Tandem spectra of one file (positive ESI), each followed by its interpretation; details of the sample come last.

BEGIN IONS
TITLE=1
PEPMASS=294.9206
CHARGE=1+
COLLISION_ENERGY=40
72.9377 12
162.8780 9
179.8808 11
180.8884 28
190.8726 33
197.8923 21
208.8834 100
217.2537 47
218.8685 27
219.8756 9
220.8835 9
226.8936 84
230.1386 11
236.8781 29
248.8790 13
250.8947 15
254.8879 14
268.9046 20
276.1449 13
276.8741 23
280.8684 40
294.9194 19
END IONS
Likely inorganic or metal-containing ion. The spectrum may be mixed. It comes off at 182 s.

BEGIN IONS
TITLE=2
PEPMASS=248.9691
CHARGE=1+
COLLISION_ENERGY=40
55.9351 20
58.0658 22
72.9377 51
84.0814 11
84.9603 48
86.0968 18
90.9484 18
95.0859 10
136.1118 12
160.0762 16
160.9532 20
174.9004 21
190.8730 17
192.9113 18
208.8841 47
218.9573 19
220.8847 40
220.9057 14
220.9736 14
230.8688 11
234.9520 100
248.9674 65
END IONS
Likely inorganic or metal-containing ion. The spectrum may be mixed. It comes off at 181 s.

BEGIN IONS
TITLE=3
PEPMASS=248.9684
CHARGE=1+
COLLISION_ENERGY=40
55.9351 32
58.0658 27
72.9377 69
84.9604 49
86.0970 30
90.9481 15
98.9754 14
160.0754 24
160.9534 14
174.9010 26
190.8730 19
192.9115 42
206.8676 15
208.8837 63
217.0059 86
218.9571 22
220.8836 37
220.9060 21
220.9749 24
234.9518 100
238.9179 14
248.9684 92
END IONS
Likely inorganic or metal-containing ion. The spectrum may be mixed. It comes off at 182 s.

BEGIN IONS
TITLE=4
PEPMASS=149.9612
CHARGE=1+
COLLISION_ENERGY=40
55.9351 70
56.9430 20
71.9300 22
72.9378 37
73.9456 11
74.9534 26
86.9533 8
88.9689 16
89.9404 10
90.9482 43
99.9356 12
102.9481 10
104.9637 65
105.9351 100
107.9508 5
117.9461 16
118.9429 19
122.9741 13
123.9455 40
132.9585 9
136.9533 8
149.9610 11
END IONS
Likely inorganic or metal-containing ion. It comes off at 182 s.

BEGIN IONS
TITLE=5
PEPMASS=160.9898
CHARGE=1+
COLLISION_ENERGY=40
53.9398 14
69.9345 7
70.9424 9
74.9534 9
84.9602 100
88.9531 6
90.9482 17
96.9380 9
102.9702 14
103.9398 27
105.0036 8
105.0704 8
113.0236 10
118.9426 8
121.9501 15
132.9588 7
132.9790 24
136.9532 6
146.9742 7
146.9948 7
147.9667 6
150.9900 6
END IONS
Likely inorganic or metal-containing ion. The spectrum may be mixed. It comes off at 181 s.

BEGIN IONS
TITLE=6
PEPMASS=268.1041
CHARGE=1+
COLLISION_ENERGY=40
136.0615 100 C5H6N5+ protonated adenine
137.0664 2
268.1039 14 C10H14N5O4+ (precursor)
END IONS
[M+H]+ of C10H13N5O4, probably Adenosine, Nc1ncnc2c1ncn2C1OC(CO)C(O)C1O. It comes off at 181 s.
Chance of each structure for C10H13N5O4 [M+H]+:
Adenosine, Nc1ncnc2c1ncn2C1OC(CO)C(O)C1O 75%
something else 25%

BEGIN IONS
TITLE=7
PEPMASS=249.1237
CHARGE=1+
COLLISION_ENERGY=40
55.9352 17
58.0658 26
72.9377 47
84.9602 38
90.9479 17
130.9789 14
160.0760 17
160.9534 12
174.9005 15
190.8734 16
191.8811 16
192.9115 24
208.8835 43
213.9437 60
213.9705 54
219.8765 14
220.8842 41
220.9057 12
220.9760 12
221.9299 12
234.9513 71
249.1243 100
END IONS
Likely inorganic or metal-containing ion. This scan alone may not settle the call. The spectrum may be mixed. It comes off at 183 s.

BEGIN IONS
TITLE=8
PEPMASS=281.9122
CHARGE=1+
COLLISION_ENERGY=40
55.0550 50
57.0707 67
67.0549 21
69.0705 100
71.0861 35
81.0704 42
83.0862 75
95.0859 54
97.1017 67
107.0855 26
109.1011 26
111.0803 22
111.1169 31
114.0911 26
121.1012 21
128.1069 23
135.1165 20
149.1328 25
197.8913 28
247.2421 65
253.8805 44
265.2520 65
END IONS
Neutral losses: C2H4 to 253.8805. Low-mass fragments fit 81.0704 C6H9+, 71.0861 C5H11+, 69.0705 C5H9+, 67.0549 C5H7+, 57.0707 C4H9+, 55.0550 C4H7+. The spectrum may be mixed. It comes off at 181 s.

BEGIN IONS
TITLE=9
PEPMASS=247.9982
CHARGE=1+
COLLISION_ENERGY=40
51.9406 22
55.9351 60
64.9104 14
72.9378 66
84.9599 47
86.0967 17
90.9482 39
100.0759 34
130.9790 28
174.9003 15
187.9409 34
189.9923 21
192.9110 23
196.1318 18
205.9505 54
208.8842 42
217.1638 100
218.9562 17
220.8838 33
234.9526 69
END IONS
Likely inorganic or metal-containing ion. The spectrum may be mixed. It comes off at 182 s.

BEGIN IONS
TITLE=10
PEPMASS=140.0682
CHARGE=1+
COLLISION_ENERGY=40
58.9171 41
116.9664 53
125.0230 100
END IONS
Best ion formula, uncertain: C5H11NNaO2+. Possibly formed in the source. Much of the strong signal is not assigned to this ion. It comes off at 181 s.

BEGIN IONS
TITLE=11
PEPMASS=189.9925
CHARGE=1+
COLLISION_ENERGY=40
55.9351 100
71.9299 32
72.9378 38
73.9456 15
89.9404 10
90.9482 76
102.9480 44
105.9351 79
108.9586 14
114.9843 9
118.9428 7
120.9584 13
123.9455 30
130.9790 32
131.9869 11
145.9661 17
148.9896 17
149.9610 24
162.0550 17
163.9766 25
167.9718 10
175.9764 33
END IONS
Likely inorganic or metal-containing ion. It comes off at 181 s.

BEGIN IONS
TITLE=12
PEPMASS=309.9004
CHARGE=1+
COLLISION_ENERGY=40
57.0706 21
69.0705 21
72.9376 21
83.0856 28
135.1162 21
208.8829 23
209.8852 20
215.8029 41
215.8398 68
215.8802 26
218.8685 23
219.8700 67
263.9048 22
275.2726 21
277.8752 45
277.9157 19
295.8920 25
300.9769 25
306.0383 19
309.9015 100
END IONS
Likely inorganic or metal-containing ion. The spectrum may be mixed. It comes off at 182 s.

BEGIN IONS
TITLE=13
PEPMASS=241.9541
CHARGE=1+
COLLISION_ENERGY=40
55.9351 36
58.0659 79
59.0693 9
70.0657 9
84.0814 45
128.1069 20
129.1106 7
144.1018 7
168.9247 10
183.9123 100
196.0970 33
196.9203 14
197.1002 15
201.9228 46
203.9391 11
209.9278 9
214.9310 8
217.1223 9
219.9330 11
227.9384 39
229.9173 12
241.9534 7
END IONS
Likely iron adduct ion: FeC4H10O6S+. The spectrum may be mixed. It comes off at 181 s.

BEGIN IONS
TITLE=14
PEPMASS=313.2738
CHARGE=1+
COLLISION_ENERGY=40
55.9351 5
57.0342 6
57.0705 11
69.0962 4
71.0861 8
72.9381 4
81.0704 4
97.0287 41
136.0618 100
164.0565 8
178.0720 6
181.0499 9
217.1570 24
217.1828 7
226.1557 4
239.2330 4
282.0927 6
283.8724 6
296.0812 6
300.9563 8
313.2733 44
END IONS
Best ion formula, uncertain: C19H37O3+. The call may need more than this one scan. Much of the strong signal is not assigned to this ion. It comes off at 183 s.

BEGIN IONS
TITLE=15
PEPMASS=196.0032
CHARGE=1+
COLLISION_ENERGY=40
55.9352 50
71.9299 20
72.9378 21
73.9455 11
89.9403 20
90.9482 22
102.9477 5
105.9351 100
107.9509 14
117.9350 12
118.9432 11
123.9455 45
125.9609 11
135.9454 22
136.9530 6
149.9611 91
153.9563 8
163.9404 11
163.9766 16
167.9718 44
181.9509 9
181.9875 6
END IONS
Likely inorganic or metal-containing ion. It comes off at 183 s.

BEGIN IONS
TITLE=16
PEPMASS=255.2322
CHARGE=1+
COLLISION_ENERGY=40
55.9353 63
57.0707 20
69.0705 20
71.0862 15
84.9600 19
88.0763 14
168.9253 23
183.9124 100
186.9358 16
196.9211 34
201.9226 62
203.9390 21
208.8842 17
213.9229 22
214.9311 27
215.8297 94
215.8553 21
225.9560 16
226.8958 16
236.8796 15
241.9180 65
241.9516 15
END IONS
Low-mass fragments fit 71.0862 C5H11+, 69.0705 C5H9+, 57.0707 C4H9+. The spectrum may be mixed. It comes off at 182 s.

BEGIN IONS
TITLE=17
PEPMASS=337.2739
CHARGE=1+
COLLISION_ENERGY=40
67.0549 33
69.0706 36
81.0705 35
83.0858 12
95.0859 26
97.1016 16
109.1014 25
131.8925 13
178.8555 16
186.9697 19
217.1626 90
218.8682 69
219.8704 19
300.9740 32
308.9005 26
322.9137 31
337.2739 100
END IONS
Best ion formula, uncertain: C21H37O3+. The spectrum may be mixed. It comes off at 181 s.

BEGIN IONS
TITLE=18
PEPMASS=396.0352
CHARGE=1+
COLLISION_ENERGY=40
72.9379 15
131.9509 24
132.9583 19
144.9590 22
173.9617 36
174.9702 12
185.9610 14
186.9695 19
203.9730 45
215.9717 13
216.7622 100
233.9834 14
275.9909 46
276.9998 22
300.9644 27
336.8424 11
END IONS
Likely inorganic or metal-containing ion. It comes off at 182 s.

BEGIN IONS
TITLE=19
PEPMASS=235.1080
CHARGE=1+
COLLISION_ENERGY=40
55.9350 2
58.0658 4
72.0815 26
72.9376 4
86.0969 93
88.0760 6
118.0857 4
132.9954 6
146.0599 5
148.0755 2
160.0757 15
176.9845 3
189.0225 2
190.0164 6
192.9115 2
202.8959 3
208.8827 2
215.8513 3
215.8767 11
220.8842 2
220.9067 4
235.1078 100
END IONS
C12H15N2O3+; most likely C12H14N2O3 as [M+H]+. No structure assigned. The spectrum may be mixed. It comes off at 182 s.

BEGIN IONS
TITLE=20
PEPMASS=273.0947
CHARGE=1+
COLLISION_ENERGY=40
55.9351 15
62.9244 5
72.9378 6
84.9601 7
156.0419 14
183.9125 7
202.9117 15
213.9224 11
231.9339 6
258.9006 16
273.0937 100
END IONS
Likely inorganic or metal-containing ion. It comes off at 182 s.

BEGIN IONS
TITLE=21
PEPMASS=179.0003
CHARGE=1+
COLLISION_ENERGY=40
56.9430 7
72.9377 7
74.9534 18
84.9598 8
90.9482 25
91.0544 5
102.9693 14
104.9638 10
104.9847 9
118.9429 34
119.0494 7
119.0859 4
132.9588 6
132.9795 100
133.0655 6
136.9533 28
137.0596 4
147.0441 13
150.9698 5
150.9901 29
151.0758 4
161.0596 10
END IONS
Likely inorganic or metal-containing ion. The spectrum may be mixed. It comes off at 183 s.

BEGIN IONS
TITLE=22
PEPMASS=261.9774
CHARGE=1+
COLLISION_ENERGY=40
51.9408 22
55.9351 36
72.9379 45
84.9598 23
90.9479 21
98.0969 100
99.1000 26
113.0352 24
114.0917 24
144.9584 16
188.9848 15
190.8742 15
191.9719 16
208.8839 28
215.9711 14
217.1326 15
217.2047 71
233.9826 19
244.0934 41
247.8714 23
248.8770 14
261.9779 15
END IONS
Likely inorganic or metal-containing ion. The spectrum may be mixed. It comes off at 182 s.

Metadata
Organism: Triticum aestivum
Instrument: Thermo Q Exactive HF-X Orbitrap
Material: grain
Extract: 80% methanol
Strain: Zhengmai 7698
Method: positive polarity, C18
Sample metadata: sample source: wheat grains; cultivar: ZM7698
Data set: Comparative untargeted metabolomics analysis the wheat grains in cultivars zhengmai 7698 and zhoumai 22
